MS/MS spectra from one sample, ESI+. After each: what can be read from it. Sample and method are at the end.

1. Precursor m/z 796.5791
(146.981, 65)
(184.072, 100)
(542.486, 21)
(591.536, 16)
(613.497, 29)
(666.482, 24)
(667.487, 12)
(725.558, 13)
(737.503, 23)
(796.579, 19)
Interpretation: Likely formula C45H82NO8P ([M+H]+, ion C45H83NO8P+). Confidence 0.76. Eluted at 8.7 min.
Peak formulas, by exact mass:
184.072 C5H15NO4P+
591.536 C38H71O4+
666.482 C38H69NO6P+
737.503 C42H74O8P+
796.579 C45H83NO8P+ precursor

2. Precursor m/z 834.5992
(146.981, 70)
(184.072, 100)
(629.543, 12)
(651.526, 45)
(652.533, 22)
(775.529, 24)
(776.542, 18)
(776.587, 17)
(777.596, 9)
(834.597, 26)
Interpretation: Probably PC 40:6, C48H84NO8P, as [M+H]+. This scan alone may not settle the call. Confidence 0.90. Eluted at 8.7 min.
Peak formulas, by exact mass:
184.072 C5H15NO4P+
775.529 C45H76O8P+
776.587 C46H83NO6P+
834.597 C48H85NO8P+ precursor

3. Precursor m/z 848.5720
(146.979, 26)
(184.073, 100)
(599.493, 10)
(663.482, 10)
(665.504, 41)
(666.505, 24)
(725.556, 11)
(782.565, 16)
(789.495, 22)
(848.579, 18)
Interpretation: Tentatively the lipid PC 40:7;O (C48H82NO9P, [M+H]+). This scan alone may not settle the call. Confidence 0.60. Eluted at 8.7 min.
Peak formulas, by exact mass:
184.073 C5H15NO4P+
782.565 C44H81NO8P+
789.495 C45H74O9P+
848.579 C48H83NO9P+ precursor

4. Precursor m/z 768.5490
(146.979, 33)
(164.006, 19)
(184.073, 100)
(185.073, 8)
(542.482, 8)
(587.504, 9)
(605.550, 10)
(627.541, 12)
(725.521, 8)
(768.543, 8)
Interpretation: Tentative composition C43H79NO8P+. Eluted at 8.7 min.
Peak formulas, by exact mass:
587.504 C38H67O4+
605.550 C39H73O4+
627.541 C38H76O4P+
768.543 C43H79NO8P+ precursor

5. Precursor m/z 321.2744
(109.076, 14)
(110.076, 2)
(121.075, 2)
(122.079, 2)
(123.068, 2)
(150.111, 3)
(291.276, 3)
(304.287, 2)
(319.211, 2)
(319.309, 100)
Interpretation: Tentative composition C19H38NaO2+. This ion alone may not settle the call. Some main peaks are unassigned, so the spectrum may be mixed. Eluted at 8.8 min.

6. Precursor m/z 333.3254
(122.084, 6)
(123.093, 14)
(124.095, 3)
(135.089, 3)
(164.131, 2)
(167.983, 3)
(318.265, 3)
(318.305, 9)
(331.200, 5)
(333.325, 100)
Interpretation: Tentative composition C22H41N2+. Eluted at 8.9 min.

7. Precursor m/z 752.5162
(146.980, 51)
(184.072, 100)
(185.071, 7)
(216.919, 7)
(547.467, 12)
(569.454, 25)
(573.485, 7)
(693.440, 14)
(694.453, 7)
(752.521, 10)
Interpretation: Tentative composition C42H75NO8P+. Confidence 0.50. Eluted at 9.1 min.
Peak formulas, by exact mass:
184.072 C5H15NO4P+
547.467 C35H63O4+
573.485 C37H65O4+
693.440 C39H66O8P+
752.521 C42H75NO8P+ precursor

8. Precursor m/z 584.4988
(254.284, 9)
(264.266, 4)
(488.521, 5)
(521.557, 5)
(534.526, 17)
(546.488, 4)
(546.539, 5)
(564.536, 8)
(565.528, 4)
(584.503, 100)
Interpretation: Tentative composition C38H66NO3+. This scan alone may not settle the call. Eluted at 9.1 min.

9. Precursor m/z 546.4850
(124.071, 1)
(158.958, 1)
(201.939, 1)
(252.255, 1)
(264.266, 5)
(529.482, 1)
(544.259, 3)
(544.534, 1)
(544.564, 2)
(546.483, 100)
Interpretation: Tentative composition C33H65NNaO3+. This scan alone may not settle the call. Eluted at 9.1 min.

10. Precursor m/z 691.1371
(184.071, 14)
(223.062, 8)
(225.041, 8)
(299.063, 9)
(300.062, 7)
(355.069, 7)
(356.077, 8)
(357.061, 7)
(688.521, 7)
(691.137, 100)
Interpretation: Likely inorganic or metal-containing ion. This scan alone may not settle the call. Confidence 0.77. Eluted at 9.2 min.

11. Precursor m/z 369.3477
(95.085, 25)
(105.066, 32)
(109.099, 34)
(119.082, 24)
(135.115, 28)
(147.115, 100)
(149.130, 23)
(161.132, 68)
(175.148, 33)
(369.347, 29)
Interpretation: Tentatively 5beta-cholestane-3alpha,7alpha-diol, CC(C)CCCC(C)C1CCC2C3C(O)CC4CC(O)CCC4(C)C3CCC12C or a related isomer (C27H48O2, [M+H-2H2O]+). Likely class: Steroids and steroid derivatives. Confidence 0.51. Eluted at 9.2 min.
Peak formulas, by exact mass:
95.085 C7H11+
135.115 C10H15+
147.115 C11H15+
149.130 C11H17+
161.132 C12H17+
175.148 C13H19+
369.347 C27H45+ precursor
Possible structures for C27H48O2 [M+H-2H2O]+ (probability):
5-beta-cholestan-3-beta,6-beta-diol, CC(C)CCCC(C)C1CCC2C3CC(O)C4CC(O)CCC4(C)C3CCC12C (0.13)
CC(C)CCCC(C)C1CCC2C3CCC4CC(O)CC(O)C4(C)C3CCC12C (0.06)
5beta-cholestane-3alpha,7alpha-diol, CC(C)CCCC(C)C1CCC2C3C(O)CC4CC(O)CCC4(C)C3CCC12C (0.05)
5alpha-Hydroxycholesterol, CC(C)CCCC(C)C1CCC2C3CCC4(O)CC(O)CCC4(C)C3CCC12C (0.05)
other (0.71)

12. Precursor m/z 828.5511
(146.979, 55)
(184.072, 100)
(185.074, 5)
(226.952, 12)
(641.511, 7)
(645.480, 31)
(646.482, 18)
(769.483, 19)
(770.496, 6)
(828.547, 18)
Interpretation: Tentative composition C48H79NO8P+. Confidence 0.76. Eluted at 9.3 min.
Peak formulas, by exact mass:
184.072 C5H15NO4P+
828.547 C48H79NO8P+ precursor

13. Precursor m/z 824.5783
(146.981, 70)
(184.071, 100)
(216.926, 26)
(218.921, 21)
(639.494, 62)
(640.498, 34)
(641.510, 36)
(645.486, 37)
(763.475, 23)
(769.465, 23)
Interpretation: Likely formula C46H82NO9P ([M+H]+, ion C46H83NO9P+). Confidence 0.76. Eluted at 9.3 min.
Peak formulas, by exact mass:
184.071 C5H15NO4P+
640.498 C37H71NO5P+

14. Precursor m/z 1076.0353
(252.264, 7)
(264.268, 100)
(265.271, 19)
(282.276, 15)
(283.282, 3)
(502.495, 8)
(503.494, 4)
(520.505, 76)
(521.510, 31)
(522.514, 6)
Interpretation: Ion formula C68H135N2O6+; adduct and structure open. Some main peaks are unassigned, so the spectrum may be mixed. Eluted at 9.4 min.

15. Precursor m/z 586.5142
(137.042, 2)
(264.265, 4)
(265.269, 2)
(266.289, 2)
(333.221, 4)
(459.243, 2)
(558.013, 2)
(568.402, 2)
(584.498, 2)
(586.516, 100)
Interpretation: Tentative composition C38H68NO3+. This scan alone may not settle the call. Eluted at 9.5 min.

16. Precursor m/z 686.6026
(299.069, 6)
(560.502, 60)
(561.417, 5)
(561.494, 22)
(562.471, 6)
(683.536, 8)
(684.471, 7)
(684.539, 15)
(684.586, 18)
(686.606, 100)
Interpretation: Likely inorganic or metal-containing ion. This scan alone may not settle the call. Confidence 0.78. Eluted at 9.5 min.

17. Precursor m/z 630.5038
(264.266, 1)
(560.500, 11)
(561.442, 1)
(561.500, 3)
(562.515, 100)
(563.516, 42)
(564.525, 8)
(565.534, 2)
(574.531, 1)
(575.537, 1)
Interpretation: Likely inorganic or metal-containing ion. Confidence 0.80. Eluted at 9.6 min.

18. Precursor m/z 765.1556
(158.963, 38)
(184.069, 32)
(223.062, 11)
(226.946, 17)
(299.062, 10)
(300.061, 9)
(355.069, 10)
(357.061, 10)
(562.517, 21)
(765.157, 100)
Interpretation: Likely siloxane background ion. This scan alone may not settle the call. Confidence 0.93. Eluted at 9.6 min.

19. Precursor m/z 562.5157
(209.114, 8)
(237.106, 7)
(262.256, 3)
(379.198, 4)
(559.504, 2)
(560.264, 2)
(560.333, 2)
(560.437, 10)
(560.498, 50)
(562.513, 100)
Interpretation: Ion formula C36H68NO3+; adduct and structure open. This scan alone may not settle the call. Eluted at 9.7 min.

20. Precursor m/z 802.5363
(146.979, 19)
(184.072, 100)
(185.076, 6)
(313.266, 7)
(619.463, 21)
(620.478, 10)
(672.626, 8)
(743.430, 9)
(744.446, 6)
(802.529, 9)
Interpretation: Likely formula C46H76NO8P ([M+H]+, ion C46H77NO8P+). Likely class: Glycerophospholipids. Confidence 0.90. Eluted at 9.8 min.
Peak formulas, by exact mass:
184.072 C5H15NO4P+
802.529 C46H77NO8P+ precursor

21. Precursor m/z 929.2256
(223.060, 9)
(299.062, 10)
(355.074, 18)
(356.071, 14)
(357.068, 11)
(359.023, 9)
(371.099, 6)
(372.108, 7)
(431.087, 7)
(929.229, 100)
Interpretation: Likely siloxane background ion. Confidence 0.95. Eluted at 9.8 min.

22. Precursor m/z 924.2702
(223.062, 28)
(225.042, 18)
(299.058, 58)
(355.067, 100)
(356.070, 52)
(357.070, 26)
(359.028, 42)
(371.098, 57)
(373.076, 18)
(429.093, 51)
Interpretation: Likely siloxane background ion. Confidence 0.95. Eluted at 9.8 min.

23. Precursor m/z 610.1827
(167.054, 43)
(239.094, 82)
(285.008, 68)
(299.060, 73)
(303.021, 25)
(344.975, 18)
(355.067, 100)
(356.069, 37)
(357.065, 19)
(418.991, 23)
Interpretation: Likely siloxane background ion. Confidence 0.95. Eluted at 9.8 min.

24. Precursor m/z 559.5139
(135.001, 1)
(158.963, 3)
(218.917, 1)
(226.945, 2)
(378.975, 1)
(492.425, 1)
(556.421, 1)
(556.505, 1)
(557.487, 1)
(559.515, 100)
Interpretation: Likely inorganic or metal-containing ion. This scan alone may not settle the call. Confidence 0.78. Eluted at 9.8 min.

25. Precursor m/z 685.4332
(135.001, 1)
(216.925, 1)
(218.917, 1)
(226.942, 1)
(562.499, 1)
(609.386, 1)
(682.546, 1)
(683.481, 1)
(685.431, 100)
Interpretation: Ion formula C42H63NaO4P+; adduct and structure open. This ion alone may not settle the call. Eluted at 9.8 min.

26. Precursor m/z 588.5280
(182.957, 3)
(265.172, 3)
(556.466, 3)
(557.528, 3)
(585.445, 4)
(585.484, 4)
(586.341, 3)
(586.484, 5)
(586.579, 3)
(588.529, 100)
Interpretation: Tentative composition C38H70NO3+. This scan alone may not settle the call. Eluted at 9.9 min.

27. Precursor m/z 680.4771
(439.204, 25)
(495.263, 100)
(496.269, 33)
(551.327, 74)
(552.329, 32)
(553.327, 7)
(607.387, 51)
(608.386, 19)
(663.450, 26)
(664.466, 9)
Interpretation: [M+NH4]+ of C42H63O4P, probably Tris(2,4-di-tert-butylphenyl)phosphate, CC(C)(C)c1ccc(OP(=O)(Oc2ccc(C(C)(C)C)cc2C(C)(C)C)Oc2ccc(C(C)(C)C)cc2C(C)(C)C)c(C(C)(C)C)c1. Confidence 0.79. Eluted at 9.9 min.
Peak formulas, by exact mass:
439.204 C26H32O4P+
495.263 C30H40O4P+
551.327 C34H48O4P+
607.387 C38H56O4P+
608.386 C37H55NO4P+
663.450 C42H64O4P+
Possible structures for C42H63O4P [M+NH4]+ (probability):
Tris(2,4-di-tert-butylphenyl)phosphate, CC(C)(C)c1ccc(OP(=O)(Oc2ccc(C(C)(C)C)cc2C(C)(C)C)Oc2ccc(C(C)(C)C)cc2C(C)(C)C)c(C(C)(C)C)c1 (0.79)
other (0.21)

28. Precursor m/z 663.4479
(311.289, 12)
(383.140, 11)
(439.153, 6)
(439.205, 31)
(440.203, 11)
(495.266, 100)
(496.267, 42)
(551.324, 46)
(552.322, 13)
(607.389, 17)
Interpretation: [M+H]+ of C42H63O4P, probably Tris(2,4-di-tert-butylphenyl)phosphate, CC(C)(C)c1ccc(OP(=O)(Oc2ccc(C(C)(C)C)cc2C(C)(C)C)Oc2ccc(C(C)(C)C)cc2C(C)(C)C)c(C(C)(C)C)c1. Confidence 0.82. Eluted at 9.9 min.
Peak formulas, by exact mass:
383.140 C22H24O4P+
495.266 C30H40O4P+
551.324 C34H48O4P+
607.389 C38H56O4P+
Possible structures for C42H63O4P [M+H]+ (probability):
Tris(2,4-di-tert-butylphenyl)phosphate, CC(C)(C)c1ccc(OP(=O)(Oc2ccc(C(C)(C)C)cc2C(C)(C)C)Oc2ccc(C(C)(C)C)cc2C(C)(C)C)c(C(C)(C)C)c1 (0.82)
other (0.18)

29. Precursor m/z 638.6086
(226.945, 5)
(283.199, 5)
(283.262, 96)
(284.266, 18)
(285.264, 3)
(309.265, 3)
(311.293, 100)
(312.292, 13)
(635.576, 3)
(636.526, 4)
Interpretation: Tentative composition C40H80NO4+. Confidence 0.85. Eluted at 10.0 min.
Peak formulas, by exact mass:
283.262 C18H35O2+
311.293 C20H39O2+

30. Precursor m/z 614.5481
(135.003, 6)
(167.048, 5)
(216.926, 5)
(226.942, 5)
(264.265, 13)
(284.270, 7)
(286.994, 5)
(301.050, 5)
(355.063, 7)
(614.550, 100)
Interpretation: Tentative composition C38H73NNaO3+. This ion alone may not settle the call. Eluted at 10.0 min.

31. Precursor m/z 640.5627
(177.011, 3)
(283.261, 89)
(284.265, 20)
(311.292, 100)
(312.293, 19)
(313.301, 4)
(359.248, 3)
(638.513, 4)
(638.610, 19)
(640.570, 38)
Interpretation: Tentatively the lipid Cer 40:3;O2 (C40H75NO3, [M+Na]+). This ion alone may not settle the call. Confidence 0.69. Eluted at 10.0 min.
Peak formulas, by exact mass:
283.261 C18H35O2+
311.292 C20H39O2+

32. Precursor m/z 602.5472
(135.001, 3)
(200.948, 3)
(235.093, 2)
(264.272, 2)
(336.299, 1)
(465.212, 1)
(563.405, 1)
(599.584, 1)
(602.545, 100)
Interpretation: Ion formula C37H73NNaO3+; adduct and structure open. This ion alone may not settle the call. Eluted at 10.2 min.

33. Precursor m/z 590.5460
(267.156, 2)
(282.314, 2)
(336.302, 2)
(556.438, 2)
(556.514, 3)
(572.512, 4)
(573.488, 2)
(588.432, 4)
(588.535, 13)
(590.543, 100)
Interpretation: Ion formula C36H73NNaO3+; adduct and structure open. This ion alone may not settle the call. Eluted at 10.2 min.

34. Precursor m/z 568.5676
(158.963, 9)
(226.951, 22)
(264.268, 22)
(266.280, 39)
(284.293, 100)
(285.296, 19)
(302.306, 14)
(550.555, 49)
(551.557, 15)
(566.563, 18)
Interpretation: Probably Cer 36:0;O2, C36H73NO3, as [M+H]+. Confidence 0.83. Eluted at 10.2 min.
Peak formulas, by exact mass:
264.268 C18H34N+
266.280 C18H36N+
284.293 C18H38NO+
302.306 C18H40NO2+
550.555 C36H72NO2+

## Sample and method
Source given for the study: animalia
Mass spectrometer: maXis
Preparation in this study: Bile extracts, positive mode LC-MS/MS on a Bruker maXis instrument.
Material: bile
Method: positive mode LC-MS/MS, maXis
Study: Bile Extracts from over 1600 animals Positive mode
